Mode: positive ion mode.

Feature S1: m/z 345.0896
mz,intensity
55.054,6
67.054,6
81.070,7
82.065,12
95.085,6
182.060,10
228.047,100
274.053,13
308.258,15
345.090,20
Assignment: Ion C17H17N2O4S+, likely [M+H]+ of C17H16N2O4S; structure open. Retention time: 5.4 min.
Assigned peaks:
- 345.090 precursor
- 274.053 C14H12NO3S+ (loss of C3H5NO)
- 228.047 C13H10NOS+
- 182.060 C12H8NO+
- 95.085 C7H11+
- 82.065 C5H8N+
- 81.070 C6H9+
- 67.054 C5H7+
- 55.054 C4H7+

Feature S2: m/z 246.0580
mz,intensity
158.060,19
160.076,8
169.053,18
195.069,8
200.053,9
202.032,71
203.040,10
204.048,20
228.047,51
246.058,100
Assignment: Ion C13H12NO2S+, likely [M+H]+ of C13H11NO2S; structure open. Retention time: 5.4 min.
Assigned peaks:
- 246.058 precursor
- 228.047 C13H10NOS+ (loss of H2O)
- 204.048 C11H10NOS+ (loss of C2H2O)
- 203.040 C11H9NOS+•
- 202.032 C11H8NOS+ (loss of C2H4O)
- 200.053 C12H10NS+ (loss of CH2O2)
- 169.053 C11H7NO+•
- 160.076 C10H10NO+ (loss of C3H2OS)
- 158.060 C10H8NO+ (loss of C3H4OS)

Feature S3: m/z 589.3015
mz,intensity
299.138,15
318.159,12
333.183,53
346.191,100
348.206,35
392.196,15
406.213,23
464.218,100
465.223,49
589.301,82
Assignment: Ion C33H41N4O6+, likely [M+H]+ of C33H40N4O6; structure open. Retention time: 5.4 min.
Assigned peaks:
- 589.301 precursor
- 464.218 C26H30N3O5+
- 406.213 C24H28N3O3+
- 392.196 C23H26N3O3+
- 348.206 C22H26N3O+
- 346.191 C22H24N3O+
- 333.183 C21H23N3O+•
- 318.159 C20H20N3O+
- 299.138 C17H19N2O3+
Ranked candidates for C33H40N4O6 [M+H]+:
- CC=C1C(=CC2=NC(=Cc3[nH]c(CC4NC(=O)C(CC)=C4C)c(C)c3CCC(=O)O)C(CCC(=O)O)=C2C)NC(=O)C1C (in silico) (0.10)
- something else (0.90)

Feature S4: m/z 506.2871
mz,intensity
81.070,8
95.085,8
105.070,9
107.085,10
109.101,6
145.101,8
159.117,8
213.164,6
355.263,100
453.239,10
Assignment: Tentative composition C24H45NO8P+. A better scan would help confirm this. Retention time: 5.5 min.
Assigned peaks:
- 453.239 C24H38O6P+ (loss of 2 H2O + NH3)
- 213.164 C16H21+
- 159.117 C12H15+
- 145.101 C11H13+
- 109.101 C8H13+
- 107.085 C8H11+
- 105.070 C8H9+
- 95.085 C7H11+
- 81.070 C6H9+

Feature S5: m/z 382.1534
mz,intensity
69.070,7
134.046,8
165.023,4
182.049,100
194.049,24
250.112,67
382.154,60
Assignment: [M+H]+ of C16H23N5O4S, probably CSc1nc(NCC=C(C)C)c2ncn(C3OC(CO)C(O)C3O)c2n1. Retention time: 5.5 min.
Assigned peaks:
- 382.154 precursor
- 250.112 C11H16N5S+
- 194.049 C7H8N5S+
- 182.049 C6H8N5S+
- 134.046 C5H4N5+
- 69.070 C5H9+
Ranked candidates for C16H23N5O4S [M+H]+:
- CSc1nc(NCC=C(C)C)c2ncn(C3OC(CO)C(O)C3O)c2n1 (0.78)
- something else (0.22)

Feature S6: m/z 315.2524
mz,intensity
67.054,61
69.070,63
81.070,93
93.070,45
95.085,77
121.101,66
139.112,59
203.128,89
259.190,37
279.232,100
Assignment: A weak lead: FA 18:1;O2, C18H34O4, [M+H]+. Retention time: 5.5 min.
Assigned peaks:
- 279.232 C18H31O2+ (loss of 2 H2O)
- 259.190 C14H27O4+ (loss of C4H8)
- 203.128 C10H19O4+
- 139.112 C9H15O+
- 121.101 C9H13+
- 95.085 C7H11+
- 93.070 C7H9+
- 81.070 C6H9+
- 69.070 C5H9+
- 67.054 C5H7+

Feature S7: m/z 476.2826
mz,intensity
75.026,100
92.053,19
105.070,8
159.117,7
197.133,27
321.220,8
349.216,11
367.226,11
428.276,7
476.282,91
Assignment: Ion C27H42NO4S+, likely [M+H]+ of C27H41NO4S; structure open. Retention time: 5.6 min.
Assigned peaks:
- 476.282 precursor
- 367.226 C24H31O3+
- 349.216 C24H29O2+
- 321.220 C23H29O+
- 197.133 C15H17+
- 159.117 C12H15+
- 105.070 C8H9+
- 92.053 C3H10NS+
- 75.026 C3H7S+
Ranked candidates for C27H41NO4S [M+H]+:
- CSCCNC(=O)CCC(C)C1CCC2C3CC(=O)C4CC(=O)CCC4(C)C3CC(=O)C12C (in silico) (0.17)
- CSCCNC(=O)CCC(C)C1CCC2C3C(=O)CC4CC(=O)CCC4(C)C3CC(=O)C12C (in silico) (0.06)
- something else (0.77)

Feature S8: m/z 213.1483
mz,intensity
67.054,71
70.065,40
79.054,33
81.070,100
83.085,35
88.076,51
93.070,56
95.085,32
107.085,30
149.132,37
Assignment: Mass differences fit CH2O2 + H2O to 149.132. Fragments with one fitting formula: 149.132 C11H17+, 107.085 C8H11+, 95.085 C7H11+, 93.070 C7H9+, 83.085 C6H11+, 81.070 C6H9+, 79.054 C6H7+, 67.054 C5H7+. Retention time: 5.6 min.

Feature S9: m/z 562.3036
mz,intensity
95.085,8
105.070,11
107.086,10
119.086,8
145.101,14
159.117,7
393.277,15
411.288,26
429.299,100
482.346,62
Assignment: Tentative composition C27H48NO9S+. Retention time: 5.6 min.

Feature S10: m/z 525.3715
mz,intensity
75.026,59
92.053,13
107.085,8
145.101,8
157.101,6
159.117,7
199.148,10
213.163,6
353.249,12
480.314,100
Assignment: Mass differences fit C2H7N to 480.314. Tentative formulas, best first: C29H53N2O4S+, score 0.61. If C29H53N2O4S+: fragments: 480.314 C27H46NO4S+, 213.163 C16H21+, 199.148 C15H19+, 159.117 C12H15+, 157.101 C12H13+, 145.101 C11H13+, 107.085 C8H11+, 92.053 C3H10NS+, 75.026 C3H7S+. Retention time: 5.6 min.

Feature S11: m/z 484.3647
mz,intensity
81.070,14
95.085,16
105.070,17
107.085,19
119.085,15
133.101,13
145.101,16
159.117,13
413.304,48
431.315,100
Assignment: Ion C27H50NO6+, likely [M+NH4]+ of C27H46O6; structure open. Retention time: 5.6 min.
Assigned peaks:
- 431.315 C27H43O4+ (loss of 2 H2O + NH3)
- 413.304 C27H41O3+ (loss of H9NO3)
- 159.117 C12H15+
- 145.101 C11H13+
- 133.101 C10H13+
- 119.085 C9H11+
- 107.085 C8H11+
- 105.070 C8H9+
- 95.085 C7H11+
- 81.070 C6H9+
Ranked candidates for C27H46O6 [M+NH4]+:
- CC(CCC(O)C(C)C(=O)O)C1CCC2C3C(O)CC4CC(O)CCC4(C)C3CC(O)C12C (0.16)
- CC(CCCC(CO)C(=O)O)C1CCC2C3C(O)CC4CC(O)CCC4(C)C3CC(O)C12C (0.15)
- CC(CC(O)CC(C)C1CCC2C3C(O)CC4CC(O)CCC4(C)C3CC(O)C12C)C(=O)O (0.09)
- CC(CCCC(C)C1CCC2C3C(O)C(O)C4CC(O)CCC4(C)C3CC(O)C12C)C(=O)O (0.04)
- CC(CCC(O)C(C)C1CCC2C3C(O)CC4CC(O)CCC4(C)C3CC(O)C12C)C(=O)O (0.03)
- something else (0.53)

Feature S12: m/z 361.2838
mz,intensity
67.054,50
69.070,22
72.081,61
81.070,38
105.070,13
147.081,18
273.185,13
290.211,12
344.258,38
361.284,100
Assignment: Tentative composition C22H37N2O2+. Retention time: 5.6 min.
Assigned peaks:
- 361.284 precursor
- 344.258 C22H34NO2+ (loss of NH3)
- 290.211 C18H28NO2+ (loss of C4H9N)
- 273.185 C18H25O2+ (loss of C4H12N2)
- 147.081 C10H11O+
- 105.070 C8H9+
- 81.070 C6H9+
- 72.081 C4H10N+
- 69.070 C5H9+
- 67.054 C5H7+

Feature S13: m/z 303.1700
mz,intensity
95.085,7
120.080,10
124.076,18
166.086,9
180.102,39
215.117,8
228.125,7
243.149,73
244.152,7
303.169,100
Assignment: [M+H]+ of C17H22N2O3; a weak lead is CCC1=C(C)C(=O)NC1=Cc1[nH]c(C)c(CCC(=O)O)c1C or something close to it. Retention time: 5.6 min.
Assigned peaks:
- 303.169 precursor
- 243.149 C15H19N2O+ (loss of C2H4O2)
- 215.117 C13H15N2O+ (loss of C4H8O2)
- 180.102 C10H14NO2+
- 166.086 C9H12NO2+
- 124.076 C7H10NO+
- 120.080 C8H10N+
- 95.085 C7H11+
Ranked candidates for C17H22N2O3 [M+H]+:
- CCC1=C(C)C(=O)NC1=Cc1[nH]c(C)c(CCC(=O)O)c1C (0.36)
- CCC1=C(CC)C(=Cc2[nH]cc(CCC(=O)O)c2C)NC1=O (0.03)
- something else (0.61)

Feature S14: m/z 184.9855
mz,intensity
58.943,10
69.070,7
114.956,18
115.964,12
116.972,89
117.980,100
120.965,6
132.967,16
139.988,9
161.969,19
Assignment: Likely inorganic or metal-containing ion. Retention time: 5.6 min.

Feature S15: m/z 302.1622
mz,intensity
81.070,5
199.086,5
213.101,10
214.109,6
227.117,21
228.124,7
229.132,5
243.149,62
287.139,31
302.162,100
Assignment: Fragments with one fitting formula: 81.070 C6H9+. Retention time: 5.6 min.

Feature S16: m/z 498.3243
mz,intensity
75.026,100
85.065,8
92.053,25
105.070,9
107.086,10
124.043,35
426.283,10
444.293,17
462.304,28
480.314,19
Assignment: Ion C27H48NO5S+, likely [M+H]+ of C27H47NO5S; structure open. A better scan would help confirm this. Retention time: 5.7 min.
Assigned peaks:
- 480.314 C27H46NO4S+ (loss of H2O)
- 462.304 C27H44NO3S+ (loss of 2 H2O)
- 444.293 C27H42NO2S+ (loss of 3 H2O)
- 426.283 C27H40NOS+ (loss of H8O4)
- 124.043 C3H10NO2S+
- 107.086 C8H11+
- 105.070 C8H9+
- 92.053 C3H10NS+
- 85.065 C5H9O+
- 75.026 C3H7S+
Ranked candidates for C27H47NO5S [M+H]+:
- CSCCNC(=O)CCC(C)C1CCC2C3C(O)C(O)C4CC(O)CCC4(C)C3CC(O)C12C (in silico) (0.11)
- CSCCNC(=O)CCC(C)C1CCC2C3C(O)CC4(O)CC(O)CCC4(C)C3CC(O)C12C (in silico) (0.04)
- something else (0.85)

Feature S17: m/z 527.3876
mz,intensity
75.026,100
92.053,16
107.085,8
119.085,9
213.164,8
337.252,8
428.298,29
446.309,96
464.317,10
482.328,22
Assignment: Ion C29H55N2O4S+, likely [M+NH4]+ of C29H51NO4S; structure open. Retention time: 5.7 min.
Assigned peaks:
- 482.328 C27H48NO4S+ (loss of C2H7N)
- 446.309 C27H44NO2S+ (loss of C2H11NO2)
- 428.298 C27H42NOS+ (loss of C2H13NO3)
- 337.252 C16H37N2O3S+
- 213.164 C16H21+
- 119.085 C9H11+
- 107.085 C8H11+
- 92.053 C3H10NS+
- 75.026 C3H7S+

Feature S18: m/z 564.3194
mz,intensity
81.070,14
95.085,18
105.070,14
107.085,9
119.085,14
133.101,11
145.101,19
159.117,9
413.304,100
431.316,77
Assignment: Ion C27H50NO9S+, likely [M+NH4]+ of C27H46O9S; structure open. Retention time: 5.7 min.

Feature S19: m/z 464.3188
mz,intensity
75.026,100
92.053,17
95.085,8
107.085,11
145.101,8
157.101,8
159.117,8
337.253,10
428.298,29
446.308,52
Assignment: [M+H-H2O]+ of C27H47NO4S; best candidate, uncertain: CSCCNC(=O)CCC(C)C1CCC2C3C(O)CC4CC(O)CCC4(C)C3CC(O)C12C. Retention time: 5.7 min.
Assigned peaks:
- 446.308 C27H44NO2S+ (loss of H2O)
- 428.298 C27H42NOS+ (loss of 2 H2O)
- 337.253 C24H33O+
- 159.117 C12H15+
- 157.101 C12H13+
- 145.101 C11H13+
- 107.085 C8H11+
- 95.085 C7H11+
- 92.053 C3H10NS+
- 75.026 C3H7S+
Ranked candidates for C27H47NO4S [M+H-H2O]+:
- CSCCNC(=O)CCC(C)C1CCC2C3C(O)CC4CC(O)CCC4(C)C3CC(O)C12C (0.59)
- CSCCNC(=O)CCC(C)C1CCC2C3C(O)C(O)C4CC(O)CCC4(C)C3CCC12C (0.09)
- something else (0.32)

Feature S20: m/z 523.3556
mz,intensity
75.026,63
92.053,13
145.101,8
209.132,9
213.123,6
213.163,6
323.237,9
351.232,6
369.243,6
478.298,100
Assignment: Tentative composition C29H51N2O4S+. Another ion of the same compound would help confirm this. Retention time: 5.7 min.
Assigned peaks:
- 478.298 C27H44NO4S+ (loss of C2H7N)
- 351.232 C16H35N2O4S+
- 323.237 C15H35N2O3S+
- 213.163 C16H21+
- 213.123 C10H17N2O3+
- 145.101 C11H13+
- 92.053 C3H10NS+
- 75.026 C3H7S+

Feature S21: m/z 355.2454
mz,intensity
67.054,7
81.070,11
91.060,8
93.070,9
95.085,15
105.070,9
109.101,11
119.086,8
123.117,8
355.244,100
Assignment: Tentative composition C18H36NaO5+. Retention time: 5.8 min.
Assigned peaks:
- 355.244 precursor
- 123.117 C9H15+
- 119.086 C9H11+
- 109.101 C8H13+
- 105.070 C8H9+
- 95.085 C7H11+
- 93.070 C7H9+
- 81.070 C6H9+
- 67.054 C5H7+

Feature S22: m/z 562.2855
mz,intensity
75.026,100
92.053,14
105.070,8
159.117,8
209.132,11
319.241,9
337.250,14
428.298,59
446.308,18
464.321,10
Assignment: Ion C27H48NO7S2+, likely [M+H]+ of C27H47NO7S2; structure open. Class: Steroids and steroid derivatives. Retention time: 5.8 min.
Assigned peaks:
- 464.321 C27H46NO3S+ (loss of H2O4S)
- 319.241 C24H31+
- 209.132 C16H17+
- 159.117 C12H15+
- 105.070 C8H9+
- 92.053 C3H10NS+
- 75.026 C3H7S+
Ranked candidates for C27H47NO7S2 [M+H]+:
- CSCCNC(=O)CCC(C)C1CCC2C3C(O)CC4CC(OS(=O)(=O)O)CCC4(C)C3CC(O)C12C (in silico) (0.15)
- CSCCNC(=O)CCC(C)C1CCC2C3C(OS(=O)(=O)O)CC4CC(O)CCC4(C)C3CC(O)C12C (in silico) (0.04)
- something else (0.81)

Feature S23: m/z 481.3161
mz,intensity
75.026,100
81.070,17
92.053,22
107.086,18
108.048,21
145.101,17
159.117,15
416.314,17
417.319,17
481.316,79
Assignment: Fragments with one fitting formula: 159.117 C12H15+, 145.101 C11H13+, 107.086 C8H11+, 81.070 C6H9+. Retention time: 5.8 min.

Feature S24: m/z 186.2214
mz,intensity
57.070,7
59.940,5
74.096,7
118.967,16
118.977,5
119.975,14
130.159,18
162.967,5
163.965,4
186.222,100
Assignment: Ion formula C12H28N+; adduct and structure open. Retention time: 5.8 min.

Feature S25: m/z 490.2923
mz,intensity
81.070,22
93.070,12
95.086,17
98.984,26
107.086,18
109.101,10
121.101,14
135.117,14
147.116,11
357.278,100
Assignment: Tentative composition C24H45NO7P+. Retention time: 5.9 min.
Assigned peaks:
- 147.116 C11H15+
- 135.117 C10H15+
- 121.101 C9H13+
- 109.101 C8H13+
- 107.086 C8H11+
- 98.984 H4O4P+
- 95.086 C7H11+
- 93.070 C7H9+
- 81.070 C6H9+

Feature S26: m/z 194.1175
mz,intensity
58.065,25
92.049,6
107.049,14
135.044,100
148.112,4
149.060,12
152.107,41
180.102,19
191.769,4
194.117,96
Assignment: [M]+ of C11H16NO2; best candidate, uncertain: (4-carboxyphenyl)methyl-trimethylazanium, C[N+](C)(C)Cc1ccc(C(=O)O)cc1. Retention time: 5.9 min.
Assigned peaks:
- 194.117 precursor
- 180.102 C10H14NO2+ (loss of CH2)
- 152.107 C9H14NO+ (loss of C2H2O)
- 149.060 C9H9O2+ (loss of C2H7N)
- 135.044 C8H7O2+ (loss of C3H9N)
- 107.049 C7H7O+ (loss of C4H9NO)
- 92.049 C6H6N+
- 58.065 C3H8N+
Ranked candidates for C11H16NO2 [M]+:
- (4-carboxyphenyl)methyl-trimethylazanium, C[N+](C)(C)Cc1ccc(C(=O)O)cc1 (0.54)
- (3-carboxyphenyl)methyl-trimethylazanium, C[N+](C)(C)Cc1cccc(C(=O)O)c1 (0.06)
- something else (0.40)

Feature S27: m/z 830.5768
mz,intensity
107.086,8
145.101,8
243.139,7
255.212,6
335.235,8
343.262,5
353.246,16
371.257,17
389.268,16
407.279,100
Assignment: [2M+NH4]+ of C24H38O5; a weak lead is 3-Dehydrocholic acid, CC(CCC(=O)O)C1CCC2C3C(O)CC4CC(=O)CCC4(C)C3CC(O)C12C or something close to it. Another ion of the same compound would help confirm this. Retention time: 5.9 min.
Assigned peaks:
- 407.279 C24H39O5+
- 389.268 C24H37O4+
- 371.257 C24H35O3+
- 353.246 C24H33O2+
- 343.262 C23H35O2+
- 335.235 C24H31O+
- 243.139 C16H19O2+
- 145.101 C11H13+
- 107.086 C8H11+

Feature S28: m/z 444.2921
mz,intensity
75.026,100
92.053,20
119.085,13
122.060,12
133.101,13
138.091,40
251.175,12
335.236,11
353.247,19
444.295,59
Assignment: [M+H-2H2O]+ of C27H45NO4S; best candidate, uncertain: CSCCNC(=O)CCC(C)C1CCC2C3C(=O)CC4CC(O)CCC4(C)C3CC(O)C12C. Retention time: 6.0 min.
Assigned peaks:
- 444.295 precursor
- 353.247 C24H33O2+ (loss of C3H9NS)
- 335.236 C24H31O+
- 138.091 C8H12NO+
- 133.101 C10H13+
- 122.060 C7H8NO+
- 119.085 C9H11+
- 92.053 C3H10NS+
- 75.026 C3H7S+

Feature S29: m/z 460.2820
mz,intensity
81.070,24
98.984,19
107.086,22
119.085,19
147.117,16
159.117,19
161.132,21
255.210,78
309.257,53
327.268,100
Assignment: Fragments with one fitting formula: 161.132 C12H17+, 159.117 C12H15+, 147.117 C11H15+, 119.085 C9H11+, 107.086 C8H11+, 81.070 C6H9+. Tentative formulas, best first: C23H43NO6P+, score 0.42. Retention time: 6.0 min.

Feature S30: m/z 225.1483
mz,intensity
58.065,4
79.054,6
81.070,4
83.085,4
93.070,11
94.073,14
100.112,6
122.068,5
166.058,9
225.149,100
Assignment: Ion C13H21O3+, likely [M+H]+ of C13H20O3; structure open. Retention time: 6.0 min.

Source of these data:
Sample origin: Mus musculus
Instrument: Q Exactive
Study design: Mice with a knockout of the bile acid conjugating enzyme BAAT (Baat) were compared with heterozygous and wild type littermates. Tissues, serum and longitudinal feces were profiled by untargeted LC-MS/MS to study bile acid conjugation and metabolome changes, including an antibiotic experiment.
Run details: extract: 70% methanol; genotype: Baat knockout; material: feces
Title: BAAT knockout mouse metabolome
Tags: Mouse, bile acid, BAAT
Repository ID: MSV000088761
